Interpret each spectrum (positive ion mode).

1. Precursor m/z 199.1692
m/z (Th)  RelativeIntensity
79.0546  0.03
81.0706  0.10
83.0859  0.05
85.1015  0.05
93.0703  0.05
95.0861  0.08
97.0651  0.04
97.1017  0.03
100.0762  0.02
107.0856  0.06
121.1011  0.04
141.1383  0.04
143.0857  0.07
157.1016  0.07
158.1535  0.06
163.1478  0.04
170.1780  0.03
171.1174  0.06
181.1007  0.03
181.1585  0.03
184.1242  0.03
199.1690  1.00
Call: Likely formula C12H22O2 ([M+H]+, ion C12H23O2+). Confidence 0.73. Elutes at 10.1 min.
Fragment ions: 79.0546 = C6H7+ (C6H16O2 lost); 81.0706 = C6H9+ (C6H14O2 lost); 83.0859 = C6H11+ (C6H12O2 lost); 85.1015 = C6H13+ (C6H10O2 lost); 93.0703 = C7H9+ (C5H14O2 lost); 95.0861 = C7H11+ (C5H12O2 lost); 97.0651 = C6H9O+ (C6H14O lost); 97.1017 = C7H13+ (C5H10O2 lost); 107.0856 = C8H11+ (C4H12O2 lost); 121.1011 = C9H13+ (C3H10O2 lost); 163.1478 = C12H19+ (2 H2O lost); 181.1585 = C12H21O+ (H2O lost); 199.1690 = C12H23O2+ (precursor)

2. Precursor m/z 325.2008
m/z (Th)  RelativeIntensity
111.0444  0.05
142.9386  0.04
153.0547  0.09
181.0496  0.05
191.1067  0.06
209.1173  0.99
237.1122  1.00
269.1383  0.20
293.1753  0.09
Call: Likely formula C18H28O5 ([M+H]+, ion C18H29O5+). Confidence 0.84. Elutes at 10.1 min.
Fragment ions: 111.0444 = C6H7O2+; 153.0547 = C8H9O3+ (C10H20O2 lost); 181.0496 = C9H9O4+ (C9H20O lost); 191.1067 = C12H15O2+ (C6H14O3 lost); 209.1173 = C12H17O3+ (C6H12O2 lost); 237.1122 = C13H17O4+ (C5H12O lost); 269.1383 = C14H21O5+ (C4H8 lost); 293.1753 = C17H25O4+ (CH4O lost)

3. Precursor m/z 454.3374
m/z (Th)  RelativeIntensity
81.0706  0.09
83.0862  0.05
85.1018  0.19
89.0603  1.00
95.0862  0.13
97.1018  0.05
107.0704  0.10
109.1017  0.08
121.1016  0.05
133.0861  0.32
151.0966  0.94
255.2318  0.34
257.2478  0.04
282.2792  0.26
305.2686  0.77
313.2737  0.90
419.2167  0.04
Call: Likely formula C22H44O8 ([M+NH4]+, ion C22H48NO8+). Confidence 0.87. Elutes at 10.1 min.
Fragment ions: 81.0706 = C6H9+; 83.0862 = C6H11+; 85.1018 = C6H13+; 89.0603 = C4H9O2+; 95.0862 = C7H11+; 97.1018 = C7H13+; 107.0704 = C4H11O3+; 109.1017 = C8H13+; 121.1016 = C9H13+; 133.0861 = C6H13O3+; 151.0966 = C6H15O4+; 257.2478 = C16H33O2+ (C6H15NO6 lost); 305.2686 = C17H37O4+ (C5H11NO4 lost); 313.2737 = C19H37O3+ (C3H11NO5 lost)

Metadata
Source given for the study: environmental samples
Mass spectrometer: Q Exactive
Preparation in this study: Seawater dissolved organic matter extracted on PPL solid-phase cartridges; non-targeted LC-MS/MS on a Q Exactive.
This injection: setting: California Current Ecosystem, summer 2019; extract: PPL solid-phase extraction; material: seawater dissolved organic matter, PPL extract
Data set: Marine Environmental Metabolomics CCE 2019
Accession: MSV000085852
